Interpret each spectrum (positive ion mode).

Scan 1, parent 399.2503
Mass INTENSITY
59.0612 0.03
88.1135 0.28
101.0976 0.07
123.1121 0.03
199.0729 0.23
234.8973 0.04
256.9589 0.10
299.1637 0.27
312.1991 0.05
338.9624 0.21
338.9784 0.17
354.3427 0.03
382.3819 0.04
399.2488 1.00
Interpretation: Ion formula C18H40O7P+; adduct and structure open. tR 4.4 min.

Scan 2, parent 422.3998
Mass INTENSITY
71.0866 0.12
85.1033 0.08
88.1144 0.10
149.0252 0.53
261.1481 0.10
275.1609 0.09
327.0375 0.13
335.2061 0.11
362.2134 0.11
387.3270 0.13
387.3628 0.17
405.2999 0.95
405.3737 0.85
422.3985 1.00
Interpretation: Mass differences fit NH3 to 405.3737, H2O + NH3 to 387.3628. Small ions: 71.0866 C5H11+. tR 4.4 min.

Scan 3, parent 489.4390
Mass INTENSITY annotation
99.0962 0.02
123.1185 0.02
204.9815 0.02
317.1021 0.02
335.1179 0.01
350.3065 0.02 C22H40NO2+ (C9H17N lost)
377.1394 0.03
416.3494 0.20 C27H46NO2+ (C4H11N lost)
472.3208 0.02
472.4126 0.01 C31H54NO2+ (NH3 lost)
489.4392 1.00 precursor
Interpretation: Tentative composition C31H57N2O2+. A better scan would help confirm this. tR 4.4 min.

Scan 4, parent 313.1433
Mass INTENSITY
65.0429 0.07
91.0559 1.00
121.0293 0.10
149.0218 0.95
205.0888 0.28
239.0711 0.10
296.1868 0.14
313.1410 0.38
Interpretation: Tentative composition C19H21O4+. A better scan would help confirm this. Some main peaks are unassigned, so the spectrum may be mixed. tR 4.5 min.

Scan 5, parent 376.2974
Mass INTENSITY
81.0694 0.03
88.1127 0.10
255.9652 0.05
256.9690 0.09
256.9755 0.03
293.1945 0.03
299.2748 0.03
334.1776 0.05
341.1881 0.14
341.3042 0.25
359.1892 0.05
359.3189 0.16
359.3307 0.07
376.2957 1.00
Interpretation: Ion formula C22H43KNO+; adduct and structure open. This ion alone may not settle the call. tR 4.5 min.

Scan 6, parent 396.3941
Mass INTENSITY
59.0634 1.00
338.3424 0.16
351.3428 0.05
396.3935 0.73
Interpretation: Tentative composition C24H50N3O+. This ion alone may not settle the call. tR 4.5 min.

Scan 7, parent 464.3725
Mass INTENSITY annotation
71.0872 0.02
74.0981 0.20
85.1029 0.01
88.1131 0.02 C5H14N+
127.1482 0.03 C9H19+
149.0222 0.05 C8H5O3+
275.1636 0.05
293.1721 0.02
419.3153 0.32 C26H43O4+ (C2H7N lost)
447.3954 0.01
464.3722 1.00 precursor
Interpretation: Tentative composition C28H50NO4+. A better scan would help confirm this. tR 4.7 min.

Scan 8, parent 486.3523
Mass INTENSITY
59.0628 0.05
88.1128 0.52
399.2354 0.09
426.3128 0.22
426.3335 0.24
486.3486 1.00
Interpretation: Mass differences fit C2H4O2 to 426.3335. Small ions: 88.1128 C5H14N+. tR 4.7 min.

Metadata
Organism: Mus musculus
Health: diabetic
Material: retina
Enos background: +/+
Genotype: db/db
Dataset: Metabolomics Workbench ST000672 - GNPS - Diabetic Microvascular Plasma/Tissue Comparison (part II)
